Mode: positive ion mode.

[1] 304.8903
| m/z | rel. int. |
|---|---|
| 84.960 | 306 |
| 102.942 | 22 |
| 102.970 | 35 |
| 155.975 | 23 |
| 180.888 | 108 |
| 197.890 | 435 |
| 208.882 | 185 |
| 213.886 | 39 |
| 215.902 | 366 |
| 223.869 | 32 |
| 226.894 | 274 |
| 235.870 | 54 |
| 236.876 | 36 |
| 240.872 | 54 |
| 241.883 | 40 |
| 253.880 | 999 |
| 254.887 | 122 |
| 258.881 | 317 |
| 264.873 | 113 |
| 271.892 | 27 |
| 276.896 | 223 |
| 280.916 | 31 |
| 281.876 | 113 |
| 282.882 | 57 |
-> Likely inorganic or metal-containing ion. Observed at 12.0 min.

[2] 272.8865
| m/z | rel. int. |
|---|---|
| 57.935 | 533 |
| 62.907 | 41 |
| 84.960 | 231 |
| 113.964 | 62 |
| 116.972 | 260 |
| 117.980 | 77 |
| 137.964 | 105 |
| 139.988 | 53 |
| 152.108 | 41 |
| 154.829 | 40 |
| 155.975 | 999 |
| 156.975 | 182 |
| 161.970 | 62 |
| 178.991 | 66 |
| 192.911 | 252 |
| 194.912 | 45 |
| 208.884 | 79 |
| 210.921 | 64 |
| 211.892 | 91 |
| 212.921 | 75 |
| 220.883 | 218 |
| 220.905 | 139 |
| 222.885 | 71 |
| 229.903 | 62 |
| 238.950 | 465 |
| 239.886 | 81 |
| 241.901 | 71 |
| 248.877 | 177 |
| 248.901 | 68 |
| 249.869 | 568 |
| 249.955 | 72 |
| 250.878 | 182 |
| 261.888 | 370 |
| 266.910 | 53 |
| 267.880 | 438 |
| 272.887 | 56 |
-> Likely inorganic or metal-containing ion. Observed at 11.9 min.

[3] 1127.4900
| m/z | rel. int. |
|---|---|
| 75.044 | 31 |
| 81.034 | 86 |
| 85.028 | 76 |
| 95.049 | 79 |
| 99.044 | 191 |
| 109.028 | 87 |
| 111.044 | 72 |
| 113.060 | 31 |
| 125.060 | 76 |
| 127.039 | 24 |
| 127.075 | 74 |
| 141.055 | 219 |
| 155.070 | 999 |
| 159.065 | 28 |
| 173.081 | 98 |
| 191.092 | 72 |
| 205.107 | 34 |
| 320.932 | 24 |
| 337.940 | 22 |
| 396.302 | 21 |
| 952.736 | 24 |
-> [M+H]+ of C54H78O25; a weak lead is Demethyl chromomycin A4, COC(C(=O)C(O)C(C)O)C1Cc2cc3cc(OC4CC(OC5CC(O)C(OC)C(C)O5)C(OC(C)=O)C(C)O4)c(C)c(O)c3c(O)c2C(=O)C1OC1CC(OC2CC(OC3CC(C)(O)C(O)C(C)O3)C(O)C(C)O2)C(O)CO1 or something close to it. Observed at 5.5 min.
Fragment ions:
- 81.034 = C5H5O+
- 85.028 = C4H5O2+
- 95.049 = C6H7O+
- 99.044 = C5H7O2+
- 109.028 = C6H5O2+
- 111.044 = C6H7O2+
- 125.060 = C7H9O2+
- 127.075 = C7H11O2+
- 141.055 = C7H9O3+
- 155.070 = C8H11O3+
- 173.081 = C8H13O4+
- 191.092 = C8H15O5+

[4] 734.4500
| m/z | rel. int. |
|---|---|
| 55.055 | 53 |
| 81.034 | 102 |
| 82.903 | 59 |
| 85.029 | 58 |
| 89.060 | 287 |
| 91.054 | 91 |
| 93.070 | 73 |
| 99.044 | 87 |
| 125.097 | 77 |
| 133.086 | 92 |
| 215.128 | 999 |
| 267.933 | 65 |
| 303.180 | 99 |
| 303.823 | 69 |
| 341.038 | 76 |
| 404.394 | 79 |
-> Best ion formula, uncertain: C33H68NO16+. This scan alone may not settle the call. Observed at 4.2 min.
Fragment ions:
- 55.055 = C4H7+
- 81.034 = C5H5O+
- 85.029 = C4H5O2+
- 89.060 = C4H9O2+
- 91.054 = C7H7+
- 93.070 = C7H9+
- 99.044 = C5H7O2+
- 125.097 = C8H13O+
- 133.086 = C6H13O3+
- 215.128 = C11H19O4+
- 303.180 = C15H27O6+

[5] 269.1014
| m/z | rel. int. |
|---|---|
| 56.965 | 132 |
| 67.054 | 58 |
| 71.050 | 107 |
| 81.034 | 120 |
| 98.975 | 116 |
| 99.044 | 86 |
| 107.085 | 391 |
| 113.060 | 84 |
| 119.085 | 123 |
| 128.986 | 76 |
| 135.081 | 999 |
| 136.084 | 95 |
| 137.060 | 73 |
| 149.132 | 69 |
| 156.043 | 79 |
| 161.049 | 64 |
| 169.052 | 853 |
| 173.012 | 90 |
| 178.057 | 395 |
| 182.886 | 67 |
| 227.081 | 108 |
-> Low-mass fragments fit 135.081 C9H11O+, 119.085 C9H11+, 113.060 C6H9O2+, 107.085 C8H11+, 99.044 C5H7O2+, 81.034 C5H5O+, 71.050 C4H7O+, 67.054 C5H7+. No confident formula. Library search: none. Observed at 5.5 min.

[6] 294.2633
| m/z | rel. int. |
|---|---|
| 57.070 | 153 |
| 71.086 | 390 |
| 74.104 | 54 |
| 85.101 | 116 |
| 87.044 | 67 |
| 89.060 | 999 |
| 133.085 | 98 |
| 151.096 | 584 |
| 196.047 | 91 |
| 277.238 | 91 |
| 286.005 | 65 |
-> [M+NH4]+ of C15H32O4; best candidate, uncertain: 2-[2-(2-nonoxyethoxy)ethoxy]ethanol, CCCCCCCCCOCCOCCOCCO. Observed at 5.8 min.
Fragment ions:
- 57.070 = C4H9+
- 71.086 = C5H11+
- 85.101 = C6H13+
- 87.044 = C4H7O2+
- 151.096 = C6H15O4+
- 277.238 = C15H33O4+ loss of NH3
Chance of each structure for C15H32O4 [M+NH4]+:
- 2-[2-(2-nonoxyethoxy)ethoxy]ethanol, CCCCCCCCCOCCOCCOCCO, p=0.52
- 2-[2-[2-(7-methyloctoxy)ethoxy]ethoxy]ethanol, CC(C)CCCCCCOCCOCCOCCO, p=0.03
- other, p=0.45

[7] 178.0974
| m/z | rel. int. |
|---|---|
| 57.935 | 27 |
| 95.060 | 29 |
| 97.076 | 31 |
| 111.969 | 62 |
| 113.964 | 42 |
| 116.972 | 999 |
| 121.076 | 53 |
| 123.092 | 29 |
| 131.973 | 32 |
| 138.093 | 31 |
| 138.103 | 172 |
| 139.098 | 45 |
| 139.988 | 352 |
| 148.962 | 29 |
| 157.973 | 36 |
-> Low-mass fragments fit 138.103 C7H12N3+, 121.076 C7H9N2+. No confident formula. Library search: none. Observed at 9.6 min.

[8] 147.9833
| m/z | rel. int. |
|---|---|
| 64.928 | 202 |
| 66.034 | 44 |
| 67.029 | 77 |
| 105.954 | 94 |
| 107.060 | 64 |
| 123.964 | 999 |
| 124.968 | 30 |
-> Likely inorganic or metal-containing ion. Observed at 10.9 min.

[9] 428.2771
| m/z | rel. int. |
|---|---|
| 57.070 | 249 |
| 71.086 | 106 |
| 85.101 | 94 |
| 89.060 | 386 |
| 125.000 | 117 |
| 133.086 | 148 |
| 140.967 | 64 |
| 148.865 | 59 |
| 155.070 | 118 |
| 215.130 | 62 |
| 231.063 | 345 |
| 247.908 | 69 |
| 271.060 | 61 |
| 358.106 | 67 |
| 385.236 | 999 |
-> Candidate ion formulas, none certain: C19H43NO7P+ (score 0.76, explains 79%). Under C19H43NO7P+: main product ions: 385.236 C17H38O7P+, 231.063 C6H16O7P+, 155.070 C8H11O3+, 133.086 C6H13O3+, 125.000 C2H6O4P+, 89.060 C4H9O2+, 85.101 C6H13+, 71.086 C5H11+, 57.070 C4H9+. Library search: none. Observed at 5.3 min.

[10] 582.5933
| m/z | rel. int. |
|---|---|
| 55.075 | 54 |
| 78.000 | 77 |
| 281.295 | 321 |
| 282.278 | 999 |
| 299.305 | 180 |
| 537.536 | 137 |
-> [M+NH4]+ of C36H72N2O2; a weak lead is N-[2-(hexadecanoylamino)ethyl]octadecanamide, CCCCCCCCCCCCCCCCCC(=O)NCCNC(=O)CCCCCCCCCCCCCCC or something close to it. Observed at 11.7 min.
Fragment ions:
- 281.295 = C18H37N2+
- 282.278 = C18H36NO+
- 299.305 = C18H39N2O+
- 537.536 = C34H69N2O2+ loss of C2H7N
Chance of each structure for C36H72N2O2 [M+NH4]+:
- N-[2-(hexadecanoylamino)ethyl]octadecanamide, CCCCCCCCCCCCCCCCCC(=O)NCCNC(=O)CCCCCCCCCCCCCCC, p=0.65
- other, p=0.35

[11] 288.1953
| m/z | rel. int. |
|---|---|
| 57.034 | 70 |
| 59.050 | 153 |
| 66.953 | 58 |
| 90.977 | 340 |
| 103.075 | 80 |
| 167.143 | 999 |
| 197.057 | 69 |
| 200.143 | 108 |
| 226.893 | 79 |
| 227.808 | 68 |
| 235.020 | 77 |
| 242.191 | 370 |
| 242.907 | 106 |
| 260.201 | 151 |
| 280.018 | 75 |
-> The ion is C18H26NO2+. This scan alone may not settle the call. Observed at 5.7 min.
Fragment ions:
- 57.034 = C3H5O+
- 59.050 = C3H7O+
- 103.075 = C5H11O2+
- 167.143 = C11H19O+
- 200.143 = C14H18N+ loss of C4H8O2
- 242.191 = C17H24N+ loss of CH2O2
- 260.201 = C17H26NO+ loss of CO

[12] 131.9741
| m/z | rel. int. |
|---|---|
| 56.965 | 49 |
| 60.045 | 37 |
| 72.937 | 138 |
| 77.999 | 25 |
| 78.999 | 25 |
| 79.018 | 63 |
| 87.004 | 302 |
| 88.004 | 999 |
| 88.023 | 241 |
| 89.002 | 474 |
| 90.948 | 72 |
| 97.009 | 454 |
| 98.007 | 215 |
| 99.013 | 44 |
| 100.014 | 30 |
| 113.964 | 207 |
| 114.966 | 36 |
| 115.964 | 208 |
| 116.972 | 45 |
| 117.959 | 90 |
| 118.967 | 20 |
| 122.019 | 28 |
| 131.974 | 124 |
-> Reads as iron adduct ion (FeC2H6NO2+). This scan alone may not settle the call. Observed at 12.1 min.

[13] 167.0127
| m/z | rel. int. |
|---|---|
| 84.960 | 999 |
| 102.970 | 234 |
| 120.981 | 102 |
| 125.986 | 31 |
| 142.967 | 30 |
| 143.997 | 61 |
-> Likely inorganic or metal-containing ion. Observed at 11.9 min.

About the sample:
Organism or sample type: Homo sapiens
Mass spectrometer: Q Exactive
Preparation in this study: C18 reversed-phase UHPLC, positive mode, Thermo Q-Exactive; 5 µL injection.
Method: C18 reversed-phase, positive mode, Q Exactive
Time: 12:00
Dataset: SEED - - part 1 Jan 2018
